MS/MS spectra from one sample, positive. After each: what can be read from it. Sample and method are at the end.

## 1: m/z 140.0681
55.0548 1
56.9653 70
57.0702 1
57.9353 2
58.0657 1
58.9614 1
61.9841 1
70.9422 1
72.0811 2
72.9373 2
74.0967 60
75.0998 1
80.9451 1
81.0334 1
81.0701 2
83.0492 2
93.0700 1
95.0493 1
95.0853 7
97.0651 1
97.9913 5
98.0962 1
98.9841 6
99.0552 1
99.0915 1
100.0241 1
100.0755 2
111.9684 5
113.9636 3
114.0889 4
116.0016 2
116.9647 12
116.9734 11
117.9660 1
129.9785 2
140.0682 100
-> Tentative composition C5H11NNaO2+. The call may need more than this one scan. Some main peaks are unassigned, so the spectrum may be mixed. Elutes at 151 s.

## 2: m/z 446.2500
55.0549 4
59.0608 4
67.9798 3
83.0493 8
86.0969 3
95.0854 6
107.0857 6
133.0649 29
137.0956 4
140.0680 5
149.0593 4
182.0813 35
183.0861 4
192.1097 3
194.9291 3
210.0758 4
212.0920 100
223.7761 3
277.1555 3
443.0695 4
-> Fragments with one fitting formula: 107.0857 C8H11+, 95.0854 C7H11+. Formula candidates: C20H36N3O8+, score 0.09. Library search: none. Elutes at 173 s.

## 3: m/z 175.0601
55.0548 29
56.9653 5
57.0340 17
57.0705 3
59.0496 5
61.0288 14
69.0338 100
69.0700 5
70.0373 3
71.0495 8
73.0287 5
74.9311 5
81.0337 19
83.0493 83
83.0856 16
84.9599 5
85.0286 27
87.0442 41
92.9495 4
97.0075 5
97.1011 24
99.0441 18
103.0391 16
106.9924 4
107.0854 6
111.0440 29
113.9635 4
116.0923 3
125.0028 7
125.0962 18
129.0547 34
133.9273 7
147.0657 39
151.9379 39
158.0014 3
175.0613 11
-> Likely formula C7H10O5 ([M+H]+, ion C7H11O5+). (p = 0.71). Elutes at 158 s.
Peak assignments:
- 175.0613: C7H11O5+ (precursor)
- 147.0657: C6H11O4+ (loss of CO)
- 129.0547: C6H9O3+ (loss of CH2O2)
- 111.0440: C6H7O2+ (loss of CH2O2 + H2O)
- 103.0391: C4H7O3+ (loss of C3H4O2)
- 99.0441: C5H7O2+ (loss of C2H4O3)
- 87.0442: C4H7O2+ (loss of C3H4O3)
- 85.0286: C4H5O2+ (loss of C3H6O3)
- 83.0493: C5H7O+ (loss of C2H4O4)
- 81.0337: C5H5O+ (loss of C2H6O4)
- 73.0287: C3H5O2+
- 71.0495: C4H7O+
- 69.0700: C5H9+
- 69.0338: C4H5O+
- 61.0288: C2H5O2+
- 59.0496: C3H7O+
- 57.0340: C3H5O+
- 55.0548: C4H7+
Chance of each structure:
- O=COC1COC2C(O)COC12 as [M+H]+ 0.41
- [2-(3,4-dihydroxyoxolan-2-yl)-2-hydroxyethyl] formate, O=COCC(O)C1OCC(O)C1O as [M+H-H2O]+ 0.06
- 3,5,10,11-tetraoxatricyclo[6.2.1.02,6]undecan-7-ol, OC1C2COC(O2)C2OCOC12 as [M+H]+ 0.06
- something else 0.47

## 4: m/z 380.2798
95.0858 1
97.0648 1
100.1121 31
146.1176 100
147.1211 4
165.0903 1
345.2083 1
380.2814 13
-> Tentative composition C22H38NO4+. (p = 0.84). Elutes at 174 s.
Peak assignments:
- 380.2814: C22H38NO4+ (precursor)
- 146.1176: C7H16NO2+
- 100.1121: C6H14N+
Chance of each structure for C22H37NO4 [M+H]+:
- CC(C)CC(C(=O)O)N(C)C(=O)OCC1C2CCCCC2C2CCCCC21 0.42
- CCCCCNCC(=O)OC1CCC2(CO2)C(C2(C)OC2CC=C(C)C)C1 0.12
- something else 0.46

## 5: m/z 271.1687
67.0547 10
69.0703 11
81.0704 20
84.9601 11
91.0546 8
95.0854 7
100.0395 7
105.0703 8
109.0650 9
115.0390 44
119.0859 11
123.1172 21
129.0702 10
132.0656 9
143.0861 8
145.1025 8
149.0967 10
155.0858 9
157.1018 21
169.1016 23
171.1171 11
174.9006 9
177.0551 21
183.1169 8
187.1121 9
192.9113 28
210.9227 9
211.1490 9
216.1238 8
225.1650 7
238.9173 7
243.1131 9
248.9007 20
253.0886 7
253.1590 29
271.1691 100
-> Tentative composition C18H23O2+. (p = 0.88). Elutes at 164 s.
Peak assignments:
- 271.1691: C18H23O2+ (precursor)
- 253.1590: C18H21O+ (loss of H2O)
- 225.1650: C17H21+ (loss of CH2O2)
- 211.1490: C16H19+ (loss of C2H4O2)
- 187.1121: C13H15O+ (loss of C5H8O)
- 183.1169: C14H15+ (loss of C4H8O2)
- 171.1171: C13H15+
- 169.1016: C13H13+
- 157.1018: C12H13+
- 155.0858: C12H11+
- 149.0967: C10H13O+
- 143.0861: C11H11+
- 129.0702: C10H9+
- 123.1172: C9H15+
- 119.0859: C9H11+
- 109.0650: C7H9O+
- 105.0703: C8H9+
- 95.0854: C7H11+
- 91.0546: C7H7+
- 81.0704: C6H9+
- 69.0703: C5H9+
- 67.0547: C5H7+

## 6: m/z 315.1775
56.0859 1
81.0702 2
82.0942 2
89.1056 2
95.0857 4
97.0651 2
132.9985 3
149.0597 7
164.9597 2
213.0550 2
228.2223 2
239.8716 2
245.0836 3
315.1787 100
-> Ion formula C14H28NaO6+; adduct and structure open. This ion alone may not settle the call. Elutes at 168 s.

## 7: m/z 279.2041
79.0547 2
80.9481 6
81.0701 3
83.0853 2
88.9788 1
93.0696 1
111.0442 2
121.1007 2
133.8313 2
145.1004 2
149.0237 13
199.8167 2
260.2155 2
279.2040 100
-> Ion formula C14H28N2NaO2+; adduct and structure open. This ion alone may not settle the call. Elutes at 174 s.

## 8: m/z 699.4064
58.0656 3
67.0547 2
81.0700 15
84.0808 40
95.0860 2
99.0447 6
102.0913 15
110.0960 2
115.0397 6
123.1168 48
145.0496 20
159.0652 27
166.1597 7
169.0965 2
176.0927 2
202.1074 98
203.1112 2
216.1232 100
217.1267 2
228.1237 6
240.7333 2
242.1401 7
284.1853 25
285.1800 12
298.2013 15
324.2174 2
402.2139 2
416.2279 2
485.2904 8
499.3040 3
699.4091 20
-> Tentative composition C36H55N6O8+. This ion alone may not settle the call. (p = 0.58). Elutes at 141 s.
Peak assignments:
- 699.4091: C36H55N6O8+ (precursor)
- 285.1800: C14H25N2O4+
- 202.1074: C9H16NO4+
- 166.1597: C11H20N+
- 159.0652: C7H11O4+
- 145.0496: C6H9O4+
- 123.1168: C9H15+
- 115.0397: C5H7O3+
- 102.0913: C5H12NO+
- 99.0447: C5H7O2+
- 84.0808: C5H10N+
- 81.0700: C6H9+

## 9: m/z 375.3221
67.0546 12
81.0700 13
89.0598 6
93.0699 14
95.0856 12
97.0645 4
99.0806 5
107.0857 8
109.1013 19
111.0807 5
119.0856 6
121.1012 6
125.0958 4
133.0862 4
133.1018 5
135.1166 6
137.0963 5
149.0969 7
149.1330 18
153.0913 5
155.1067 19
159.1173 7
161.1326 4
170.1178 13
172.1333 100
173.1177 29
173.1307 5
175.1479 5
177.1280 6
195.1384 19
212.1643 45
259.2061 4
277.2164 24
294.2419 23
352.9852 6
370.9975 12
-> Fragments with one fitting formula: 173.1177 C9H17O3+, 159.1173 C12H15+, 149.1330 C11H17+, 149.0969 C10H13O+, 135.1166 C10H15+, 133.1018 C10H13+, 121.1012 C9H13+, 119.0856 C9H11+, 109.1013 C8H13+, 107.0857 C8H11+, 95.0856 C7H11+, 93.0699 C7H9+, 89.0598 C4H9O2+, 81.0700 C6H9+, 67.0546 C5H7+. Formula candidates: C20H43N2O4+, score 0.25. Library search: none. Elutes at 167 s.

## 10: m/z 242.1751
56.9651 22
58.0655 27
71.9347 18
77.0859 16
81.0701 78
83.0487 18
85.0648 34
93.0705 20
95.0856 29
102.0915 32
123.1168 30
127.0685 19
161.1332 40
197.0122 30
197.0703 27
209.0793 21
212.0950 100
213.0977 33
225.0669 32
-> Tentative composition C13H24NO3+. Elutes at 164 s.

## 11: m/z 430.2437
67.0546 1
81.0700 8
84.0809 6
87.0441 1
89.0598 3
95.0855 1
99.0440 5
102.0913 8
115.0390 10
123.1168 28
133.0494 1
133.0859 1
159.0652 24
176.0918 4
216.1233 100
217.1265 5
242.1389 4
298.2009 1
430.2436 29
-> Likely COC(=O)CCC(=O)OCCN1C(C)(C)CC(OC(=O)CCC(=O)OC)CC1(C)C (C21H35NO8, [M+H]+). Likely class: Carboxylic acids and derivatives. (p = 0.78). Elutes at 136 s.
Peak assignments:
- 430.2436: C21H36NO8+ (precursor)
- 242.1389: C12H20NO4+
- 216.1233: C10H18NO4+
- 176.0918: C7H14NO4+
- 159.0652: C7H11O4+ (*CCOC(=O)CCC(=O)OC)
- 123.1168: C9H15+
- 115.0390: C5H7O3+ (*C(=O)CCC(=O)OC)
- 102.0913: C5H12NO+
- 99.0440: C5H7O2+
- 84.0809: C5H10N+ tetrahydropyridinium (piperidine type)
- 81.0700: C6H9+
Chance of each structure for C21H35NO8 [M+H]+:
- COC(=O)CCC(=O)OCCN1C(C)(C)CC(OC(=O)CCC(=O)OC)CC1(C)C 0.78
- something else 0.22

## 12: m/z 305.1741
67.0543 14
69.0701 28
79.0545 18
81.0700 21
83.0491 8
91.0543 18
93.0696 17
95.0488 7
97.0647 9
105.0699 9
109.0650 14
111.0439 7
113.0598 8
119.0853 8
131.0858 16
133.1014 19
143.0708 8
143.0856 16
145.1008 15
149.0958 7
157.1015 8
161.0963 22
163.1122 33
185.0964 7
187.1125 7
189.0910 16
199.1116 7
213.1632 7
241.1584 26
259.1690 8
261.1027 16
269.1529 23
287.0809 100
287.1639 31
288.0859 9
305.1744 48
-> Ion formula C18H25O4+; adduct and structure open. (p = 0.92). Elutes at 166 s.
Peak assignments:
- 305.1744: C18H25O4+ (precursor)
- 287.1639: C18H23O3+ (loss of H2O)
- 269.1529: C18H21O2+ (loss of 2 H2O)
- 259.1690: C17H23O2+ (loss of CH2O2)
- 241.1584: C17H21O+ (loss of CH2O2 + H2O)
- 213.1632: C16H21+ (loss of C2H4O4)
- 199.1116: C14H15O+
- 189.0910: C12H13O2+
- 187.1125: C13H15O+
- 185.0964: C13H13O+
- 163.1122: C11H15O+
- 161.0963: C11H13O+
- 157.1015: C12H13+
- 149.0958: C10H13O+
- 145.1008: C11H13+
- 143.0856: C11H11+
- 143.0708: C7H11O3+
- 133.1014: C10H13+
- 131.0858: C10H11+
- 119.0853: C9H11+
- 113.0598: C6H9O2+
- 111.0439: C6H7O2+
- 109.0650: C7H9O+
- 105.0699: C8H9+
- 97.0647: C6H9O+
- 95.0488: C6H7O+
- 93.0696: C7H9+
- 91.0543: C7H7+
- 83.0491: C5H7O+
- 81.0700: C6H9+
- 79.0545: C6H7+
- 69.0701: C5H9+
- 67.0543: C5H7+

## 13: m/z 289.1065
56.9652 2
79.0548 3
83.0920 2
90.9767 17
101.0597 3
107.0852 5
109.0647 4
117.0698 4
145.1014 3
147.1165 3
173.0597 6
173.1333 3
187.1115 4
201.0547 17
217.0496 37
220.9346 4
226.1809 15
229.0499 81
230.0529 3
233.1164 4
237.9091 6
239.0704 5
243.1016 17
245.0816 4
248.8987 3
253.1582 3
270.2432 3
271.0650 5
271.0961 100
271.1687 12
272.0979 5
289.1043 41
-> Tentatively alkannin, CC(C)=CCC(O)C1=CC(=O)c2c(O)ccc(O)c2C1=O (C16H16O5, [M+H]+). (p = 0.62). Elutes at 153 s.
Peak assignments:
- 289.1043: C16H17O5+ (precursor)
- 271.0961: C16H15O4+ (loss of H2O)
- 243.1016: C15H15O3+ (loss of CH2O2)
- 239.0704: C15H11O3+ (loss of CH6O2)
- 229.0499: C13H9O4+ (loss of C3H8O)
- 217.0496: C12H9O4+ (loss of C4H8O)
- 201.0547: C12H9O3+ (loss of C4H8O2)
- 187.1115: C13H15O+
- 173.0597: C11H9O2+
- 117.0698: C9H9+
- 109.0647: C7H9O+
- 107.0852: C8H11+
Chance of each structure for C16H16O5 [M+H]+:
- alkannin, CC(C)=CCC(O)C1=CC(=O)c2c(O)ccc(O)c2C1=O 0.62
- something else 0.38

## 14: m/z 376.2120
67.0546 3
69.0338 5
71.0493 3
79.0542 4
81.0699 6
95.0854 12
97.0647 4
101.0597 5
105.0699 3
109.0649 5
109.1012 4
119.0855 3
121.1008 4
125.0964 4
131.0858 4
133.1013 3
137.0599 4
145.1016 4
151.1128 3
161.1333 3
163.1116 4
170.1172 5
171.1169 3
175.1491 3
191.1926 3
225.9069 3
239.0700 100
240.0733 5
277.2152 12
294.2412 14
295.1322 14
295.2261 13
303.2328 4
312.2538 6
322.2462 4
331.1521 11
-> Fragments with one fitting formula: 95.0854 C7H11+, 81.0699 C6H9+. Formula candidates: C21H30NO5+, score 0.15. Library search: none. Elutes at 180 s.

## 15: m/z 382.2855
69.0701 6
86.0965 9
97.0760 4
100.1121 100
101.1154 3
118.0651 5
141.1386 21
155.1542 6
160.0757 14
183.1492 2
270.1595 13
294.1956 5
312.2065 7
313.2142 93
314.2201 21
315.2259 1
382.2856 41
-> Formula candidates: C24H36N3O+, score 0.70. If right, neutral C24H35N3O, [M+H]+. If C24H36N3O+: peaks explained: 312.2065 C19H26N3O+, 294.1956 C19H24N3+, 270.1595 C16H20N3O+, 160.0757 C10H10NO+, 155.1542 C9H19N2+, 141.1386 C8H17N2+, 118.0651 C8H8N+, 100.1121 C6H14N+, 97.0760 C5H9N2+, 86.0965 C5H12N+, 69.0701 C5H9+. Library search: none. Elutes at 171 s.

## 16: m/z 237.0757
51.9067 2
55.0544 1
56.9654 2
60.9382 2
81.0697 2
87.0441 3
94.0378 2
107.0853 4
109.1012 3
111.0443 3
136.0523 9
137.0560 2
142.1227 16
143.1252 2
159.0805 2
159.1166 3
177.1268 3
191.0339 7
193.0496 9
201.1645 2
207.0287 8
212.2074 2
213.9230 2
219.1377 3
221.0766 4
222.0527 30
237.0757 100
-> Likely formula C12H12O5 ([M+H]+, ion C12H13O5+). (p = 0.82). Elutes at 175 s.
Peak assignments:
- 237.0757: C12H13O5+ (precursor)
- 222.0527: C11H10O5+•
- 207.0287: C10H7O5+ (loss of C2H6)
- 193.0496: C10H9O4+ (loss of C2H4O)
- 191.0339: C10H7O4+ (loss of C2H6O)
- 159.0805: C11H11O+ (loss of CH2O4)
- 136.0523: C8H8O2+•
- 111.0443: C6H7O2+
- 107.0853: C8H11+
- 87.0441: C4H7O2+
- 81.0697: C6H9+
- 55.0544: C4H7+
Chance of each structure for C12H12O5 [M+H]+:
- 5,6,7-Trimethoxycoumarin, COc1cc2oc(=O)ccc2c(OC)c1OC 0.20
- 6,7,8-trimethoxychromen-2-one, COc1cc2ccc(=O)oc2c(OC)c1OC 0.11
- 5,7,8-Trimethoxycoumarin, COc1cc(OC)c2ccc(=O)oc2c1OC 0.07
- something else 0.62

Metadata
Source given for the study: environmental samples
MS platform: Q Exactive
Preparation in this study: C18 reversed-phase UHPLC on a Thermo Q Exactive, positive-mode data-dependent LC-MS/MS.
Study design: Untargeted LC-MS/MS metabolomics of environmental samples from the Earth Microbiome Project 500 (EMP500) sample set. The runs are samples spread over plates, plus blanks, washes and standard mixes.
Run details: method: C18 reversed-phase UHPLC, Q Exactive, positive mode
Project: EMP 500 Metabolomics
Keywords: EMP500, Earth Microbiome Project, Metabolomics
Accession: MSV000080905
